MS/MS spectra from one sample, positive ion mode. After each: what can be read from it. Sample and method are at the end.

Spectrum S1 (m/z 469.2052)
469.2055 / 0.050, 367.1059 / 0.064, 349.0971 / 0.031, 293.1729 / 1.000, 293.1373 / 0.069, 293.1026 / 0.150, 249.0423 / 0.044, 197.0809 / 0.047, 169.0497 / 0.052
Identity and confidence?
Losses from the precursor: C6H8O6 to 293.1729. Fragments with one fitting formula: 169.0497 C8H9O4+. No formula scored well. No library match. Energy setting: 25.

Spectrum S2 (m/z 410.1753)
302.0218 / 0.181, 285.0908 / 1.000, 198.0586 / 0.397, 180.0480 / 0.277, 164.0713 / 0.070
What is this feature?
Formula candidates: C19H28N3O5S+ 0.11. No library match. Energy setting: 30.

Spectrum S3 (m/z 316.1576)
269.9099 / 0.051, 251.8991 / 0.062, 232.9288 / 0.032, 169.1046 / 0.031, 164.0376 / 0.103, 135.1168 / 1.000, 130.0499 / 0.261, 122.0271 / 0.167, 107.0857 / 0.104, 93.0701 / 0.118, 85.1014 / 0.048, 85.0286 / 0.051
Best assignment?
Fragments with one fitting formula: 135.1168 C10H15+, 130.0499 C5H8NO3+, 107.0857 C8H11+, 93.0701 C7H9+, 85.0286 C4H5O2+. Formula candidates: C15H26NO4S+ 0.45. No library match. Energy setting: 25.

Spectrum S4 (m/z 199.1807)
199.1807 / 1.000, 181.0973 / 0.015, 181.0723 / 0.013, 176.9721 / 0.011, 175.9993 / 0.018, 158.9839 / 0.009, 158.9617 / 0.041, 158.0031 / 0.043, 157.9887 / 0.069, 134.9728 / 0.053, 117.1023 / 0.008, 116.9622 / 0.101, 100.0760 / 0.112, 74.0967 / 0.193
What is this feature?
Tentative composition C11H23N2O+. Energy setting: 10.

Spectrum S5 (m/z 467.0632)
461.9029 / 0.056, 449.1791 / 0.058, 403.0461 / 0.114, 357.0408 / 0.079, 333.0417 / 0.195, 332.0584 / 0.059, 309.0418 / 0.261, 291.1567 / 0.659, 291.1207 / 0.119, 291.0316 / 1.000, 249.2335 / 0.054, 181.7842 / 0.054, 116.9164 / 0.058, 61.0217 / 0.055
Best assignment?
Losses from the precursor: CH2O2 + H2O to 403.0461, C6H8O6 to 291.0316. No formula scored well. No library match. Energy setting: 20.

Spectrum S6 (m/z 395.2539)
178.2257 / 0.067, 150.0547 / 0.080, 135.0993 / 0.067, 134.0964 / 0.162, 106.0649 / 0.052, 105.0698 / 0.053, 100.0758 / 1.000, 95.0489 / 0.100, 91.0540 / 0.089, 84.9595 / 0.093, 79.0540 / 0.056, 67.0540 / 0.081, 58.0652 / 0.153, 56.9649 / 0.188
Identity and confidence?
Likely formula C21H34N2O5 ([M+H]+, ion C21H35N2O5+). This scan alone may not settle the call. Confidence 0.74. Energy setting: 80.
Annotated peaks: 58.0652 C3H8N+ | 67.0540 C5H7+ | 79.0540 C6H7+ | 91.0540 C7H7+ | 95.0489 C6H7O+ | 100.0758 C5H10NO+ | 105.0698 C8H9+ | 106.0649 C7H8N+ | 134.0964 C9H12N+ | 150.0547 C8H8NO2+

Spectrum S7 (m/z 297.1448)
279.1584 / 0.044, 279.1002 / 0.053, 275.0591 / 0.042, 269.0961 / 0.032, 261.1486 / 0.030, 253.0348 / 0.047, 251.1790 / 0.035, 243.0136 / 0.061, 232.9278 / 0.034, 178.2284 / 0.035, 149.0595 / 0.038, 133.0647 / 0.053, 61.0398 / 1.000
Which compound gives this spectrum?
Fragments with one fitting formula: 133.0647 C9H9O+. Formula candidates: C14H21N2O5+ 0.18. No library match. Energy setting: 15.

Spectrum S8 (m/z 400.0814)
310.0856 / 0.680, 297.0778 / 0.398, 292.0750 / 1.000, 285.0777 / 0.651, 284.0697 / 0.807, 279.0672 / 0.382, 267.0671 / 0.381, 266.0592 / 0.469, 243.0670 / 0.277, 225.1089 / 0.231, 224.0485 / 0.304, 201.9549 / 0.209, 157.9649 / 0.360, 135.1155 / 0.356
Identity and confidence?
Losses from the precursor: C6H8O6 to 224.0485. No formula scored well. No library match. Energy setting: 25.

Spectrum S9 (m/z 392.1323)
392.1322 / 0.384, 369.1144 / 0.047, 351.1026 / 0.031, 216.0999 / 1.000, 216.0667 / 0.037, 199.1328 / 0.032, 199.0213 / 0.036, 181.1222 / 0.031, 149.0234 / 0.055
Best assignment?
Losses from the precursor: C6H8O6 to 216.0999. Formula candidates: C17H23NNaO8+ 0.18. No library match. Energy setting: 25.

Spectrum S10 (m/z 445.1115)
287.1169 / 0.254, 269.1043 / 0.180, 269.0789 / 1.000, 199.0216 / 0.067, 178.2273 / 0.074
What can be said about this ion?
Likely formula C20H22O10 ([M+Na]+, ion C20H22NaO10+). Confidence 0.77. Energy setting: 30.
Annotated peaks: 199.0216 C6H8NaO6+ | 269.0789 C14H14NaO4+

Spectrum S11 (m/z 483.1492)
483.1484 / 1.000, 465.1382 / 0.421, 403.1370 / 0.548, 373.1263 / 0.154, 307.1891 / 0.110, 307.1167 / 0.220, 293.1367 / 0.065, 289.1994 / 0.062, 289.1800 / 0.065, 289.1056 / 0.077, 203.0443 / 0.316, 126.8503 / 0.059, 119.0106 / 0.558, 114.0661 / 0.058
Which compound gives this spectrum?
Losses from the precursor: H2O to 465.1382, C6H8O6 to 307.1167. Fragments with one fitting formula: 114.0661 C4H8N3O+. No formula scored well. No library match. Energy setting: 25.

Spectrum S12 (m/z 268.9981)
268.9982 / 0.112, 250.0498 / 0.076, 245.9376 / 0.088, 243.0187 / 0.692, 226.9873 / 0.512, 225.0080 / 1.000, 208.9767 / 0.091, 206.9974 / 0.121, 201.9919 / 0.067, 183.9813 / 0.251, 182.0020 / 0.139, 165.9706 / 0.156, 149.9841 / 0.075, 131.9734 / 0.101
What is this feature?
Losses from the precursor: C2H2O to 226.9873, CO2 to 225.0080. No formula scored well. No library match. Energy setting: 30.

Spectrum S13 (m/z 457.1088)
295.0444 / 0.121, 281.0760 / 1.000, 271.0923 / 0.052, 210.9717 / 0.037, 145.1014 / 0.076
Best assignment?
Losses from the precursor: C6H8O6 to 281.0760. Fragments with one fitting formula: 145.1014 C11H13+. No formula scored well. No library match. Energy setting: 40.

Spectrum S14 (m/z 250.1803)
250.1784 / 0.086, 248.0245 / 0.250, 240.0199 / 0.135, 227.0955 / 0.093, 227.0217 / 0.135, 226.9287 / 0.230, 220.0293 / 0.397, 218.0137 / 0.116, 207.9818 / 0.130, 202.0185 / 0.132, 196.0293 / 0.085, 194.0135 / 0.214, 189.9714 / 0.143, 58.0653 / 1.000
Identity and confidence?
Likely formula C15H23NO2 ([M+H]+, ion C15H24NO2+). Some main peaks are unassigned, so the spectrum may be mixed. Energy setting: 25.

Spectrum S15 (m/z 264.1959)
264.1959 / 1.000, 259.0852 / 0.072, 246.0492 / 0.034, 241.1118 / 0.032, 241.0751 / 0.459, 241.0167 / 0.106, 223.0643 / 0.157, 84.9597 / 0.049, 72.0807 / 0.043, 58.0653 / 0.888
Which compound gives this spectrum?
Tentatively Tramadol, COc1cccc(C2(O)CCCCC2CN(C)C)c1 or a related isomer (C16H25NO2, [M+H]+). Confidence 0.61. Energy setting: 20.
Candidates for C16H25NO2 [M+H]+, with the chance of each: Tramadol, COc1cccc(C2(O)CCCCC2CN(C)C)c1 44% | Desvenlafaxine, CN(C)CC(c1ccc(O)cc1)C1(O)CCCCC1 15% | CC1CCCC(CN(C)C)C1(O)c1cccc(O)c1 5% | CC1CCC(CN(C)C)C(O)(c2cccc(O)c2)C1 3% | not listed 33%
Annotated peaks: 58.0653 C3H8N+ | 72.0807 C4H10N+ | 264.1959 C16H26NO2+ precursor

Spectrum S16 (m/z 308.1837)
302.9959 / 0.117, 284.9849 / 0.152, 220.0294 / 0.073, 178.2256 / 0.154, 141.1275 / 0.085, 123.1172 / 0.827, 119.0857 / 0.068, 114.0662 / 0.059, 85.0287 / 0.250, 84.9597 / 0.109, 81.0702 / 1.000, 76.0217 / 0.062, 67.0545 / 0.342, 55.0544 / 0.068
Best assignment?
A weak lead: CAR 8:1, C15H27NO4, [M+Na]+. This scan alone may not settle the call. Confidence 0.63. Energy setting: 40.
Annotated peaks: 55.0544 C4H7+ | 67.0545 C5H7+ | 81.0702 C6H9+ | 85.0287 C4H5O2+ | 119.0857 C9H11+ | 123.1172 C9H15+ | 141.1275 C9H17O+

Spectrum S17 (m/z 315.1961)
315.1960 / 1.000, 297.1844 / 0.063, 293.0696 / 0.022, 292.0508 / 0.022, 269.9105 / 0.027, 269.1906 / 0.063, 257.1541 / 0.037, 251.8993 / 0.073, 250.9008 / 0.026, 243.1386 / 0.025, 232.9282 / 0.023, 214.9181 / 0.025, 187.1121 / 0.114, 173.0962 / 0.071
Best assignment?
Likely formula C20H26O3 ([M+H]+, ion C20H27O3+). Energy setting: 15.

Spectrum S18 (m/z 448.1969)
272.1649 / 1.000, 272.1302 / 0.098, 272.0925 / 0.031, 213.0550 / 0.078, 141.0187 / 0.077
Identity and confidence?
Likely formula C23H29NO8 ([M+H]+, ion C23H30NO8+). Confidence 0.73. Energy setting: 30.
Candidates for C23H29NO8 [M+H]+, with the chance of each: CNCCC(Oc1ccc(OC2OC(C(=O)O)C(O)C(O)C2O)cc1C)c1ccccc1 26% | CN1CCC23CCCCC2C1C(=O)c1ccc(OC2OC(C(=O)O)C(O)C(O)C2O)cc13 4% | not listed 70%
Annotated peaks: 141.0187 C6H5O4+ | 213.0550 C13H9O3+ | 272.1649 C17H22NO2+

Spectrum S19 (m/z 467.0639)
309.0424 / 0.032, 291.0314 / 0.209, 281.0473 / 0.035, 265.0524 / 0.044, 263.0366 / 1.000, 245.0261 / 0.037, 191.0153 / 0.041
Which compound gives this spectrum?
Losses from the precursor: C6H8O6 to 291.0314. Formula candidates: C19H16N4NaO7S+ 0.23. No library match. Energy setting: 40.

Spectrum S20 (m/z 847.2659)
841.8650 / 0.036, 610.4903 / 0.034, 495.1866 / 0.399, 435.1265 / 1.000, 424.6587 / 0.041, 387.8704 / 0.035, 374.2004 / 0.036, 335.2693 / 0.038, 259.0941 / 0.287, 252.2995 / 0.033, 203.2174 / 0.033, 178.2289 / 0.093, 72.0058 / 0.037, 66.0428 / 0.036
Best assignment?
Likely formula C19H24O10 ([2M+Na]+, ion C38H48NaO20+). Another ion of the same compound would help confirm this. Confidence 0.81. Energy setting: 15.
Annotated peaks: 259.0941 C13H16NaO4+ | 435.1265 C19H24NaO10+ | 495.1866 C24H31O11+

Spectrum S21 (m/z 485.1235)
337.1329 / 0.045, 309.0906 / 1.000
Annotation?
Losses from the precursor: C6H8O6 to 309.0906. Formula candidates: C20H25N2O10S+ 0.09. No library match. Energy setting: 30.

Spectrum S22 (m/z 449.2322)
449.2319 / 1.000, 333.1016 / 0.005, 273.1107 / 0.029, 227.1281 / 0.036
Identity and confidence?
Likely formula C20H36N2O7S ([M+H]+, ion C20H37N2O7S+). This scan alone may not settle the call. Confidence 0.78. Energy setting: 15.
Annotated peaks: 227.1281 C12H19O4+ | 333.1016 C14H21O7S+ | 449.2319 C20H37N2O7S+ precursor

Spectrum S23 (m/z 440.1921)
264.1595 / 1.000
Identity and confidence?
Tentative composition C21H30NO9+. This scan alone may not settle the call. Confidence 0.72. Energy setting: 20.
Annotated peaks: 264.1595 C15H22NO3+

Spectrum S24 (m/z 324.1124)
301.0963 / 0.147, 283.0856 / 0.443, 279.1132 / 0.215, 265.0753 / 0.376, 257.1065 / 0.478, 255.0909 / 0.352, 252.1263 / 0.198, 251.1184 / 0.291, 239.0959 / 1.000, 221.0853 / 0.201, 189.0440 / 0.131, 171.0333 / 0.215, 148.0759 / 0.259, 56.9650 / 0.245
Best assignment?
Likely metal adduct ion. Confidence 0.60. Energy setting: 40.

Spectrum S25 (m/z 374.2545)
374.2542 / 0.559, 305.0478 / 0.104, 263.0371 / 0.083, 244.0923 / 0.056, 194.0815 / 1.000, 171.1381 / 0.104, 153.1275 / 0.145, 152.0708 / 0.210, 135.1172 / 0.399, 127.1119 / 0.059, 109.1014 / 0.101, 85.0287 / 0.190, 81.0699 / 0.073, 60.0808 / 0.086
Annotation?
Tentative composition C19H36NO6+. Another ion of the same compound would help confirm this. Confidence 0.79. Energy setting: 30.
Annotated peaks: 60.0808 C3H10N+ | 81.0699 C6H9+ | 85.0287 C4H5O2+ | 109.1014 C8H13+ | 127.1119 C8H15O+ | 135.1172 C10H15+ | 152.0708 C8H10NO2+ | 153.1275 C10H17O+ | 171.1381 C10H19O2+ | 194.0815 C10H12NO3+ | 374.2542 C19H36NO6+ precursor

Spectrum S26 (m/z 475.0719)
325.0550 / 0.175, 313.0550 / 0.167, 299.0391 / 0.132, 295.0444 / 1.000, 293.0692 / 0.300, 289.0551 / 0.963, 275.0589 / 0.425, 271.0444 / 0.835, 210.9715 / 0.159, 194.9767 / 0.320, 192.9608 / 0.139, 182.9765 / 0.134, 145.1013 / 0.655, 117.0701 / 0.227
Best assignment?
Losses from the precursor: C6H8O6 to 299.0391. Fragments with one fitting formula: 145.1013 C11H13+, 117.0701 C9H9+. No formula scored well. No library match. Energy setting: 40.

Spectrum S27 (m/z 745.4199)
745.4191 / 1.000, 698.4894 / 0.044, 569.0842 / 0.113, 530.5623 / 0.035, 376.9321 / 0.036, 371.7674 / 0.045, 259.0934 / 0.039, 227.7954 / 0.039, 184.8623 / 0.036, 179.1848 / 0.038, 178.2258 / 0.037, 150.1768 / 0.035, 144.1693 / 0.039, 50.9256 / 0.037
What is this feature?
Tentative composition C32H66NaO17+. Another ion of the same compound would help confirm this. Energy setting: 15.

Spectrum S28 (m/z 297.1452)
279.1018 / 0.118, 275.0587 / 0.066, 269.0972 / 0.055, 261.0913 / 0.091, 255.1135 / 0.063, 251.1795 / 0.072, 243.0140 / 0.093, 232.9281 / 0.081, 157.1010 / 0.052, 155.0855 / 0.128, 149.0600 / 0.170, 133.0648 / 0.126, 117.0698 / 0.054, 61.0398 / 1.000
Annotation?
Tentative composition C14H21N2O5+. This spectrum alone may not be enough to confirm it. Confidence 0.50. Energy setting: 25.
Annotated peaks: 117.0698 C9H9+ | 133.0648 C9H9O+ | 149.0600 C9H9O2+ | 155.0855 C12H11+ | 157.1010 C12H13+

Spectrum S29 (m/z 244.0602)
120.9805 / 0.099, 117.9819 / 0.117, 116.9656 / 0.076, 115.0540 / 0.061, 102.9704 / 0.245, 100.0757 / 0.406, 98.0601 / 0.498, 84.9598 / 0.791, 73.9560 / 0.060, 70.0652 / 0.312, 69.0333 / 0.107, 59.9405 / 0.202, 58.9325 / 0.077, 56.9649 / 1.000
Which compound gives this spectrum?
Reads as calcium adduct ion (CaC8H13N4ONa+). This scan alone may not settle the call. Confidence 0.71. Energy setting: 80.

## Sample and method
Study organism: Homo sapiens
Project: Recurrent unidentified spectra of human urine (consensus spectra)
